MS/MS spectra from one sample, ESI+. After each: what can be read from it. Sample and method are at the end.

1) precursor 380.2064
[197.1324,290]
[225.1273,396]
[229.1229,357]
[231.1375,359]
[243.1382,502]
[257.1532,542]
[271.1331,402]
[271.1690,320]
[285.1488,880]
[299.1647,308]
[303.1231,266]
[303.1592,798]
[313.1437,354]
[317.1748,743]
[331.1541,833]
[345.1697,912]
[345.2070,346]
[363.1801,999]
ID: Likely formula C20H26O6 ([M+NH4]+, ion C20H30NO6+). RT 9.0 min.
Peak assignments: 197.1324: C15H17+ | 229.1229: C15H17O2+ | 243.1382: C16H19O2+ | 271.1331: C17H19O3+ | 285.1488: C18H21O3+ (C2H9NO3 lost) | 299.1647: C19H23O3+ (CH7NO3 lost) | 303.1231: C17H19O5+ (C3H11NO lost) | 303.1592: C18H23O4+ (C2H7NO2 lost) | 313.1437: C19H21O4+ (CH9NO2 lost) | 317.1748: C19H25O4+ (CH5NO2 lost) | 331.1541: C19H23O5+ (CH7NO lost) | 345.1697: C20H25O5+ (H2O + NH3 lost)

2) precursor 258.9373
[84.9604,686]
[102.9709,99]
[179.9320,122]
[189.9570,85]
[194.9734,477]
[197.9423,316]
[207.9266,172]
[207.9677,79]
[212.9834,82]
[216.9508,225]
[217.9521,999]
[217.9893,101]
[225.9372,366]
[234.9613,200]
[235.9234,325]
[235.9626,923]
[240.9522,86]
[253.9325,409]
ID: Reads as inorganic or metal-containing ion. RT 0.5 min.

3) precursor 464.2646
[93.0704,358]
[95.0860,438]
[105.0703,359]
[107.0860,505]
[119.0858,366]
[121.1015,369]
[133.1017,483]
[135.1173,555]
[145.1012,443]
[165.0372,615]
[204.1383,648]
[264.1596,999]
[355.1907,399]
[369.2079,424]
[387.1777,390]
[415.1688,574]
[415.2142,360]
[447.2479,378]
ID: Tentative composition C25H38NO7+. RT 9.7 min.
Peak assignments: 93.0704: C7H9+ | 95.0860: C7H11+ | 105.0703: C8H9+ | 107.0860: C8H11+ | 119.0858: C9H11+ | 121.1015: C9H13+ | 133.1017: C10H13+ | 135.1173: C10H15+ | 145.1012: C11H13+ | 204.1383: C13H18NO+ | 264.1596: C15H22NO3+ | 355.1907: C22H27O4+ | 369.2079: C23H29O4+ (C2H9NO3 lost) | 415.2142: C24H31O6+ (CH7NO lost)

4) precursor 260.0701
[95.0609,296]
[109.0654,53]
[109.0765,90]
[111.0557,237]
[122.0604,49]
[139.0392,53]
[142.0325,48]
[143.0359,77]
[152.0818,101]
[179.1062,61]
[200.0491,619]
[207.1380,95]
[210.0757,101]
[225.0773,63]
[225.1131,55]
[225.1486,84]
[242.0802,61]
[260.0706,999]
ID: Likely formula C9H13N3O4S ([M+H]+, ion C9H14N3O4S+). Class: Carboxylic acids and derivatives. RT 3.4 min.
Peak assignments: 95.0609: C5H7N2+ | 109.0654: C7H9O+ | 109.0765: C6H9N2+ | 111.0557: C5H7N2O+ | 122.0604: C7H8NO+ | 139.0392: C7H7O3+ | 142.0325: C6H8NOS+ | 152.0818: C7H10N3O+ | 200.0491: C7H10N3O2S+ (C2H4O2 lost) | 260.0706: precursor

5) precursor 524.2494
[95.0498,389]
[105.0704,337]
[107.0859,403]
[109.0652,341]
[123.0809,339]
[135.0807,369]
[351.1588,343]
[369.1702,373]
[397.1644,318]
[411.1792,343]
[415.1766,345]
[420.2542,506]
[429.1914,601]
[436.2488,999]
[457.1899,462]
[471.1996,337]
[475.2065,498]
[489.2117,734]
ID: Tentative composition C26H38NO10+. RT 8.0 min.
Candidates for C26H34O10 [M+NH4]+, with the chance of each: 13% limonoic acid, CC1(C)OC(CC(=O)O)C2(CO)C1CC(=O)C1(C)C2CCC(C)(C(O)c2ccoc2)C12OC2C(=O)O | 87% not listed
Peak assignments: 95.0498: C6H7O+ | 105.0704: C8H9+ | 107.0859: C8H11+ | 109.0652: C7H9O+ | 123.0809: C8H11O+ | 135.0807: C9H11O+ | 415.1766: C23H27O7+ | 420.2542: C24H36O6+• | 429.1914: C24H29O7+ (C2H9NO3 lost) | 436.2488: C24H36O7+•

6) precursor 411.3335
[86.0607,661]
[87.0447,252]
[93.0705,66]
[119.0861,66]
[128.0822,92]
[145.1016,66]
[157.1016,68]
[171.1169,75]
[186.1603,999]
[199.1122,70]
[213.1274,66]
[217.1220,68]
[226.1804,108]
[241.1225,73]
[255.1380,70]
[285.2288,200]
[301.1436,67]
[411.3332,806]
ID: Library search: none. Ranked ion formulas (unconfirmed): C22H43N4O3+ (89% of fragment height). Small ions: 171.1169 C13H15+, 157.1016 C12H13+, 145.1016 C11H13+, 128.0822 C5H10N3O+, 119.0861 C9H11+, 93.0705 C7H9+, 87.0447 C4H7O2+, 86.0607 C4H8NO+. RT 9.5 min.

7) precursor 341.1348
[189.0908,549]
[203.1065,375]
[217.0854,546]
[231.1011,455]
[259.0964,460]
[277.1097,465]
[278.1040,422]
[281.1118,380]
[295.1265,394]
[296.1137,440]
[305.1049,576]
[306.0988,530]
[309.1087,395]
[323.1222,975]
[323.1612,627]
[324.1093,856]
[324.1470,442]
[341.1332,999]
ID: Tentative composition C15H21N2O7+. This ion alone may not settle the call. RT 3.0 min.

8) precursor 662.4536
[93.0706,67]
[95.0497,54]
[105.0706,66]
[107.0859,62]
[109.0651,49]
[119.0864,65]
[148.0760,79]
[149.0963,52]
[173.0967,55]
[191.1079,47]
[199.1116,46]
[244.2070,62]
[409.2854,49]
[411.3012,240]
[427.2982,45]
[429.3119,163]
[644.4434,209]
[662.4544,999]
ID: Tentative composition C40H60N3O5+. This scan alone may not settle the call. RT 8.9 min.
Peak assignments: 93.0706: C7H9+ | 95.0497: C6H7O+ | 105.0706: C8H9+ | 107.0859: C8H11+ | 109.0651: C7H9O+ | 119.0864: C9H11+ | 148.0760: C9H10NO+ | 149.0963: C10H13O+ | 173.0967: C12H13O+ | 191.1079: C12H15O2+ | 244.2070: C17H26N+ | 409.2854: C26H37N2O2+ | 411.3012: C26H39N2O2+ | 427.2982: C26H39N2O3+ | 429.3119: C26H41N2O3+ | 644.4434: C40H58N3O4+ (H2O lost) | 662.4544: precursor

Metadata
Source given for the study: environmental samples
MS platform: Q Exactive
Preparation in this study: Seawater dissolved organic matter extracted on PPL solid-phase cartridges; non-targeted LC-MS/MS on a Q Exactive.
Extract: PPL solid-phase extraction
Material: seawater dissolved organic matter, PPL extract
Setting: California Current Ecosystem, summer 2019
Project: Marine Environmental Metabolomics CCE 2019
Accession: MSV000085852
